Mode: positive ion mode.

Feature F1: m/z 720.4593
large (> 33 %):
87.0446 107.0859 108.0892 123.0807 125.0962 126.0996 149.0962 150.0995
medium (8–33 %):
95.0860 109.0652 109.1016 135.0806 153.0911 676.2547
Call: Fragments with one fitting formula: 149.0962 C10H13O+, 135.0806 C9H11O+, 125.0962 C8H13O+, 123.0807 C8H11O+, 109.1016 C8H13+, 109.0652 C7H9O+, 107.0859 C8H11+, 95.0860 C7H11+, 87.0446 C4H7O2+. Observed at 13.2 min.

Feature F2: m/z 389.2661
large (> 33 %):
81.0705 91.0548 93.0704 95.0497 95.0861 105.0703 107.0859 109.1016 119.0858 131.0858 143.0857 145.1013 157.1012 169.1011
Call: Fragments with one fitting formula: 169.1011 C13H13+, 157.1012 C12H13+, 145.1013 C11H13+, 143.0857 C11H11+, 131.0858 C10H11+, 119.0858 C9H11+, 109.1016 C8H13+, 107.0859 C8H11+, 105.0703 C8H9+, 95.0861 C7H11+, 95.0497 C6H7O+, 93.0704 C7H9+, 91.0548 C7H7+, 81.0705 C6H9+. Often a marker: 91.0548 (benzyl or tropylium); isomers are possible. Candidate ion formulas, none certain: C22H38NaO4+ (score 0.14, explains 100%). Observed at 13.7 min.

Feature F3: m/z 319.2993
large (> 33 %):
81.0705 [C6H9+] 95.0860 [C7H11+] 109.1015 [C8H13+]
medium (8–33 %):
79.0549 [C6H7+] 82.0737 83.0863 [C6H11+] 93.0707 [C7H9+] 97.1016 [C7H13+] 107.0860 [C8H11+] 121.1017 [C9H13+] 123.0806 [C8H11O+] 123.1172 [C9H15+] 135.1169 [C10H15+] 137.0961 [C9H13O+]
Call: C22H39O+; most likely C22H40O2 as [M+H-H2O]+. No structure assigned. Likely class: Fatty Acyls. Observed at 13.8 min.

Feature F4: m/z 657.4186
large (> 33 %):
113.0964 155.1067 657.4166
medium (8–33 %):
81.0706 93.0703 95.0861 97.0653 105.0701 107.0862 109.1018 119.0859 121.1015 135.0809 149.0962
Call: Fragments with one fitting formula: 155.1067 C9H15O2+, 149.0962 C10H13O+, 135.0809 C9H11O+, 121.1015 C9H13+, 119.0859 C9H11+, 113.0964 C7H13O+, 109.1018 C8H13+, 107.0862 C8H11+, 105.0701 C8H9+, 97.0653 C6H9O+, 95.0861 C7H11+, 93.0703 C7H9+, 81.0706 C6H9+. Candidate ion formulas, none certain: C35H61O11+ (score 0.26, explains 97%). Observed at 13.9 min.

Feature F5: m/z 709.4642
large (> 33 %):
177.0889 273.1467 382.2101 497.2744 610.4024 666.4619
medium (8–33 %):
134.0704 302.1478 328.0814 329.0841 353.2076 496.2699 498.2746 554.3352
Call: Neutral losses: HNCO to 666.4619. Observed at 13.9 min.

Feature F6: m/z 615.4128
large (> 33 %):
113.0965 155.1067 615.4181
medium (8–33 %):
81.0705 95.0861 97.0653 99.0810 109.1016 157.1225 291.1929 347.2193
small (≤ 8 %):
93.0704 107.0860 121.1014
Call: Fragments with one fitting formula: 157.1225 C9H17O2+, 155.1067 C9H15O2+, 121.1014 C9H13+, 113.0965 C7H13O+, 109.1016 C8H13+, 107.0860 C8H11+, 99.0810 C6H11O+, 97.0653 C6H9O+, 95.0861 C7H11+, 93.0704 C7H9+, 81.0705 C6H9+. Observed at 14.3 min.

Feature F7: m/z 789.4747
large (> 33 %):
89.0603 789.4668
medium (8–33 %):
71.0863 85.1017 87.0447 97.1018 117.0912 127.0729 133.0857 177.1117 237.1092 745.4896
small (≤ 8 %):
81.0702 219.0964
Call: Fragments with one fitting formula: 117.0912 C6H13O2+, 97.1018 C7H13+, 89.0603 C4H9O2+, 87.0447 C4H7O2+, 85.1017 C6H13+, 81.0702 C6H9+. Often a marker: 89.0603 (polyethylene glycol unit); isomers are possible. Observed at 15.3 min.

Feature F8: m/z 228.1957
large (> 33 %):
186.1854 [C11H24NO+ (loss of C2H2O)] 228.1962 [C13H26NO2+ precursor]
medium (8–33 %):
81.0706 [C6H9+] 83.0861 [C6H11+] 95.0861 [C7H11+] 97.1019 [C7H13+] 109.1015 [C8H13+] 182.1534 [C11H20NO+ (loss of C2H6O)]
small (≤ 8 %):
123.1170 [C9H15+] 128.9511 147.1169 [C11H15+ (loss of C2H11NO2)] 151.1481 [C11H19+ (loss of C2H7NO2)] 163.9404 181.9507
Call: C13H26NO2+; most likely C13H25NO2 as [M+H]+. No structure assigned. Observed at 15.8 min.

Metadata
Species named by the depositors: Streptomyces
Mass spectrometer: Q Exactive
Study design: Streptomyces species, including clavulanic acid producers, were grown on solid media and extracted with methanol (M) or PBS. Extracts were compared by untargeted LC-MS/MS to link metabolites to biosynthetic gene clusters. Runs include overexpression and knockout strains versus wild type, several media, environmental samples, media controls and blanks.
Run details: extract: methanol
Title: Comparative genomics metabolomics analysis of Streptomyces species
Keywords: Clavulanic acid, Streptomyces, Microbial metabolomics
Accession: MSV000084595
